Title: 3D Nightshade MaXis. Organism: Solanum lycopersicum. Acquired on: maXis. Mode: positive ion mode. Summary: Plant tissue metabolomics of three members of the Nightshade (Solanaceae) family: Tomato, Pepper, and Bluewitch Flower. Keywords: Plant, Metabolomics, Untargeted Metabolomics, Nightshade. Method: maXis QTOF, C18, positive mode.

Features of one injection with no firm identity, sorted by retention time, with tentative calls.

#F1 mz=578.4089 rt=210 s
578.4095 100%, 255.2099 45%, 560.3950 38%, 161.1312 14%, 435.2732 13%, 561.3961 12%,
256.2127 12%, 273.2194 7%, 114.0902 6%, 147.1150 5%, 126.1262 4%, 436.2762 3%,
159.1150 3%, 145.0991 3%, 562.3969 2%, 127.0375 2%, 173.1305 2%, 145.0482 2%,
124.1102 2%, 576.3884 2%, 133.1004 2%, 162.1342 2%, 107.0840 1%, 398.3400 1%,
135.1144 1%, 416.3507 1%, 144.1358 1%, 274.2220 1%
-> Neutral losses: H2O to 560.3950. By mass alone: 161.1312 C12H17+, 126.1262 C8H16N+.

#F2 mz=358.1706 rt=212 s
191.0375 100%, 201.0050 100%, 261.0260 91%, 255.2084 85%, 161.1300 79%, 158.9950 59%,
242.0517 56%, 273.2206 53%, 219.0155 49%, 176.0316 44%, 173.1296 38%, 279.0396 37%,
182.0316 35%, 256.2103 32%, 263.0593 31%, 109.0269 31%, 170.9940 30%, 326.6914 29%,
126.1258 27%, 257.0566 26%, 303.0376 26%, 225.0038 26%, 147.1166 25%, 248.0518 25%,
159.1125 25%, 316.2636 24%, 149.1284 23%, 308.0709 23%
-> By mass alone: 126.1258 C8H16N+.

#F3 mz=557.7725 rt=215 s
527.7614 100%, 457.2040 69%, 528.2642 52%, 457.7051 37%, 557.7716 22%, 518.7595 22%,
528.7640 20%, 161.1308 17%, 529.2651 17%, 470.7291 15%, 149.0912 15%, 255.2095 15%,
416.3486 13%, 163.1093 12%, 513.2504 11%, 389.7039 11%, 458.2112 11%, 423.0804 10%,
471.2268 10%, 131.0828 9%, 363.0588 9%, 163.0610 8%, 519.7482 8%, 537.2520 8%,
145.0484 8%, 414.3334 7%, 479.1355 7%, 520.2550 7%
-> Neutral losses: CH2O to 527.7614.

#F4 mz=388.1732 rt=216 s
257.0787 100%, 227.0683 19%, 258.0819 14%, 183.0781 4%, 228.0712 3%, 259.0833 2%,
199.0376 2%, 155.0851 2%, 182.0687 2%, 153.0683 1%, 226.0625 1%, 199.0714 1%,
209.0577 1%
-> Ion C21H26NO6+, likely [M+NH4]+ of C21H22O6; structure open.
Annotated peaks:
  257.0787: C15H13O4+
  227.0683: C14H11O3+

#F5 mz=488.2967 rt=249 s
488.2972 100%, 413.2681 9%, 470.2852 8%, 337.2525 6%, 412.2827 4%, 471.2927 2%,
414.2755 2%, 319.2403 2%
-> [M+Na]+ of C26H43NO6; best candidate, uncertain: glycocholic acid, CC(CCC(=O)NCC(=O)O)C1CCC2C3C(O)CC4CC(O)CCC4(C)C3CC(O)C12C. Likely class: Steroids and steroid derivatives.
Annotated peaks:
  488.2972: precursor
  470.2852: C26H41NNaO5+ loss of H2O
  413.2681: C26H37O4+ loss of H6NNaO2
  412.2827: C26H38NO3+ loss of H5NaO3
  319.2403: C24H31+
Candidates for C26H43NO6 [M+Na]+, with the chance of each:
  0.57 glycocholic acid, CC(CCC(=O)NCC(=O)O)C1CCC2C3C(O)CC4CC(O)CCC4(C)C3CC(O)C12C
  0.04 CC(CCC(=O)NCC(=O)O)C1CCC2C3CC(O)C4CC(O)CCC4(C)C3CC(O)C12C
  0.39 something else

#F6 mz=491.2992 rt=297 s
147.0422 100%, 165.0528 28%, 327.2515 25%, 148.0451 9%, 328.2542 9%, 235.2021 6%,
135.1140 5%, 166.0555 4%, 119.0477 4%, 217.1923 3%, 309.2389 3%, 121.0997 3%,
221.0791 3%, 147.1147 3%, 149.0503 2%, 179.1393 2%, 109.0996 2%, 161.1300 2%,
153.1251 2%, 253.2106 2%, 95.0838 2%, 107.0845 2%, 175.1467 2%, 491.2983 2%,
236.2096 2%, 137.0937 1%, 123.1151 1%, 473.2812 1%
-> Ion C28H43O7+, likely [M+H]+ of C28H42O7; structure open.
Annotated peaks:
  491.2983: precursor
  327.2515: C19H35O4+
  235.2021: C16H27O+
  165.0528: C9H9O3+
  147.0422: C9H7O2+
  135.1140: C10H15+

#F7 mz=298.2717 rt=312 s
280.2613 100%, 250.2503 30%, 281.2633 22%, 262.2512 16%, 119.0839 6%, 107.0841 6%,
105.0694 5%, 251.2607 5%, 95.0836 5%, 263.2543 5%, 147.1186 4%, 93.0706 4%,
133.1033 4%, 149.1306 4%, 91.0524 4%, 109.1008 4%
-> Tentatively the lipid SPB 18:2;O2 (C18H35NO2, [M+H]+).
Annotated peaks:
  280.2613: C18H34NO+ loss of H2O
  262.2512: C18H32N+ loss of 2 H2O
  250.2503: C17H32N+ loss of CH4O2
  149.1306: C11H17+
  119.0839: C9H11+
  107.0841: C8H11+
  105.0694: C8H9+
  95.0836: C7H11+
  93.0706: C7H9+

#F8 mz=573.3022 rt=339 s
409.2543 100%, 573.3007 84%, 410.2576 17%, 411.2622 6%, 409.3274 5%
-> Probably LPI 16:0, C25H49O12P, as [M+H]+. This scan alone may not settle the call.
Annotated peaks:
  573.3007: precursor
  409.2543: C23H37O6+

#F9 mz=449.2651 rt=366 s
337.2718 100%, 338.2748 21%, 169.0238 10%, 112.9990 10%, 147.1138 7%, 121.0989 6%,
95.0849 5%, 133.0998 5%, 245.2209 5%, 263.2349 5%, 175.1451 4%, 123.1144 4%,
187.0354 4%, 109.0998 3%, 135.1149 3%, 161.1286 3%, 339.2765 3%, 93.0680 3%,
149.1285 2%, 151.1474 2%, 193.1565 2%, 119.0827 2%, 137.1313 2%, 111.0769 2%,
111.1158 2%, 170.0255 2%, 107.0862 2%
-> [M+H]+ of C22H41O7P; a weak lead is CCCCCC=CCC=CCCCCCCCC(=O)OCC(O)COP(=O)(O)OC or something close to it.
Annotated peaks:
  337.2718: C21H37O3+
  263.2349: C18H31O+
  175.1451: C13H19+
  169.0238: C4H10O5P+
  147.1138: C11H15+
  133.0998: C10H13+
  123.1144: C9H15+
  121.0989: C9H13+
  112.9990: CH6O4P+
  95.0849: C7H11+
Candidates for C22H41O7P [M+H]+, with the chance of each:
  0.60 CCCCCC=CCC=CCCCCCCCC(=O)OCC(O)COP(=O)(O)OC
  0.04 CCCCCC=CCC=CCCCCCCCC(=O)OC(CO)COP(=O)(O)OC (in silico)
  0.36 something else

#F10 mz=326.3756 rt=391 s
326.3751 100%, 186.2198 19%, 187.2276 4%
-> [M]+ of C22H48N: Didecyl-dimethylammonium, CCCCCCCCCC[N+](C)(C)CCCCCCCCCC, or an isomer much like it.
Annotated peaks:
  326.3751: precursor
  186.2198: C12H28N+
Candidates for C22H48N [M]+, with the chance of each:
  0.96 Didecyl-dimethylammonium, CCCCCCCCCC[N+](C)(C)CCCCCCCCCC
  0.04 something else

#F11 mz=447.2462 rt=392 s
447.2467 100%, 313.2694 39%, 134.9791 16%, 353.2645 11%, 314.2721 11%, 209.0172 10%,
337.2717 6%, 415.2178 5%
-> [M+Na]+ of C20H41O7P; a weak lead is CCCCCCCCCCCCCCCC(=O)OCC(O)COP(=O)(O)OC or something close to it.
Annotated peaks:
  447.2467: precursor
  415.2178: C19H37NaO6P+ loss of CH4O
  353.2645: C19H38NaO4+ loss of CH3O3P
  313.2694: C19H37O3+
  134.9791: CH5NaO4P+
Candidates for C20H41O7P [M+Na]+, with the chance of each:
  0.64 CCCCCCCCCCCCCCCC(=O)OCC(O)COP(=O)(O)OC
  0.36 something else

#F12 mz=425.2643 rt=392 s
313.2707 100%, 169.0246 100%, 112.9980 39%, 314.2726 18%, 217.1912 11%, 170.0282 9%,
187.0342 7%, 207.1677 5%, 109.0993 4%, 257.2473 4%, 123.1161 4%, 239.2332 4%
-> [M+H]+ of C20H41O7P; a weak lead is CCCCCCCCCCCCCCCC(=O)OCC(O)COP(=O)(O)OC or something close to it. Likely class: Glycerophospholipids.
Annotated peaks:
  313.2707: C19H37O3+
  217.1912: C16H25+
  187.0342: C4H12O6P+
  169.0246: C4H10O5P+
  112.9980: CH6O4P+
  109.0993: C8H13+
Candidates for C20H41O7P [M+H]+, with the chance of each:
  0.62 CCCCCCCCCCCCCCCC(=O)OCC(O)COP(=O)(O)OC
  0.05 CCCCCCCCCCCCCCCC(=O)OC(CO)COP(=O)(O)OC (in silico)
  0.33 something else

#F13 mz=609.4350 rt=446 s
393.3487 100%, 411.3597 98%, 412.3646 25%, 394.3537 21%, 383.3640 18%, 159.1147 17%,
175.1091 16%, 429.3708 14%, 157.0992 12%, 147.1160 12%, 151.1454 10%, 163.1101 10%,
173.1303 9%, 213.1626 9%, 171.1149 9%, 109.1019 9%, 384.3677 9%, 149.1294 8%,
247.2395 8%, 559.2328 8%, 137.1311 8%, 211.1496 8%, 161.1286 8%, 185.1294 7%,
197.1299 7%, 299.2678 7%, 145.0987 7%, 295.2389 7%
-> Ion C35H61O8+, likely [M+H]+ of C35H60O8; structure open.
Annotated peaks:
  429.3708: C29H49O2+
  411.3597: C29H47O+
  383.3640: C28H47+
  299.2678: C22H35+
  295.2389: C22H31+
  247.2395: C18H31+
  213.1626: C16H21+
  197.1299: C15H17+
  185.1294: C14H17+
  175.1091: C12H15O+
  173.1303: C13H17+
  171.1149: C13H15+
  163.1101: C11H15O+
  159.1147: C12H15+
  157.0992: C12H13+
  151.1454: C11H19+
  149.1294: C11H17+
  147.1160: C11H15+
  145.0987: C11H13+
  137.1311: C10H17+

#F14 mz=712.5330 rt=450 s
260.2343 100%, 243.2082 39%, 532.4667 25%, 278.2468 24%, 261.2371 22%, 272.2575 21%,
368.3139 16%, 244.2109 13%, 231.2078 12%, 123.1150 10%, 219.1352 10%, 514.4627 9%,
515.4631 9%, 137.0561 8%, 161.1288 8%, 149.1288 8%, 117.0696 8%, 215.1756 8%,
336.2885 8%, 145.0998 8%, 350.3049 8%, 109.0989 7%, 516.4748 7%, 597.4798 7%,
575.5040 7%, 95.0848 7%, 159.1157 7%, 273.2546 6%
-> Tentatively the lipid HexCer 34:3;O3 (C40H73NO9, [M+H]+).
Annotated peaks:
  597.4798: C39H65O4+
  532.4667: C34H62NO3+
  516.4748: C34H62NO2+
  515.4631: C31H63O5+
  368.3139: C22H42NO3+
  350.3049: C22H40NO2+
  336.2885: C21H38NO2+
  278.2468: C18H32NO+
  273.2546: C20H33+
  272.2575: C16H34NO2+
  260.2343: C18H30N+
  243.2082: C18H27+
  231.2078: C17H27+
  219.1352: C14H19O2+
  215.1756: C16H23+
  159.1157: C12H15+
  145.0998: C11H13+
  123.1150: C9H15+
  117.0696: C9H9+
  109.0989: C8H13+
  95.0848: C7H11+

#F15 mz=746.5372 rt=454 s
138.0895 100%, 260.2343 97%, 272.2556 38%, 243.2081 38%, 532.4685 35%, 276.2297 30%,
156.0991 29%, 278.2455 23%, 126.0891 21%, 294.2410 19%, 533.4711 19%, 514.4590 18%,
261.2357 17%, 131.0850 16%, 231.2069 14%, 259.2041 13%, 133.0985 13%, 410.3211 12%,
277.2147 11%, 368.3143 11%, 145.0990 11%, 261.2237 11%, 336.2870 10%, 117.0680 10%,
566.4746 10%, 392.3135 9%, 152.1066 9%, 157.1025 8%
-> Candidate ion formulas, none certain: C40H76NO11+ (96% of fragment height). Neutral losses: C6H12O6 to 566.4746. By mass alone: 131.0850 C10H11+.

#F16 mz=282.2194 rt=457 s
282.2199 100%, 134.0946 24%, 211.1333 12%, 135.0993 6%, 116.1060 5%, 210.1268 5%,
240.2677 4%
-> [M+H]+ of C20H27N; best candidate, uncertain: N-phenyl-4-(2,4,4-trimethylpentan-2-yl)aniline, CC(C)(C)CC(C)(C)c1ccc(Nc2ccccc2)cc1.
Annotated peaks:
  282.2199: precursor
  210.1268: C15H16N+ loss of C5H12
  134.0946: C9H12N+
Candidates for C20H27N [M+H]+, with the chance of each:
  0.56 N-phenyl-4-(2,4,4-trimethylpentan-2-yl)aniline, CC(C)(C)CC(C)(C)c1ccc(Nc2ccccc2)cc1
  0.10 DBDPA, CC(C)(C)c1ccc(Nc2ccc(C(C)(C)C)cc2)cc1
  0.06 4-(2-methylheptan-2-yl)-N-phenylaniline, CCCCCC(C)(C)c1ccc(Nc2ccccc2)cc1
  0.28 something else

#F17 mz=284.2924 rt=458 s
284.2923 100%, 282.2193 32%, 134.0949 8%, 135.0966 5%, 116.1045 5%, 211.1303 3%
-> Best ion formula, uncertain: C18H38NO+.

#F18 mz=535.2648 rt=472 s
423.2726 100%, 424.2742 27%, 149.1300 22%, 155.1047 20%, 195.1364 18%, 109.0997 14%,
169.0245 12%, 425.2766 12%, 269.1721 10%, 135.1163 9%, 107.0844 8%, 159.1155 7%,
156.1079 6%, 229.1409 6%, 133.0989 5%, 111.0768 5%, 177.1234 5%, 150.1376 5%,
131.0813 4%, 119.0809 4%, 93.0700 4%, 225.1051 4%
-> Candidate ion formulas, none certain: C30H40NaO7+ (96% of fragment height). By mass alone: 159.1155 C12H15+, 135.1163 C10H15+.

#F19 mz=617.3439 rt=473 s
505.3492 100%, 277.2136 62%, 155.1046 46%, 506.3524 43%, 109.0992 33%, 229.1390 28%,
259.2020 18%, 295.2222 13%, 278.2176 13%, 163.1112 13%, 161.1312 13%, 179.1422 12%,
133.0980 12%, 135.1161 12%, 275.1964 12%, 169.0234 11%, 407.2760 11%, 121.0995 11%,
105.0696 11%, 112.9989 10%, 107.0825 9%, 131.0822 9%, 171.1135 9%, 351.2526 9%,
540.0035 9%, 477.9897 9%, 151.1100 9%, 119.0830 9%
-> Candidate ion formulas, none certain: C36H50NaO7+ (100% of fragment height). By mass alone: 161.1312 C12H17+, 135.1161 C10H15+, 105.0696 C8H9+.
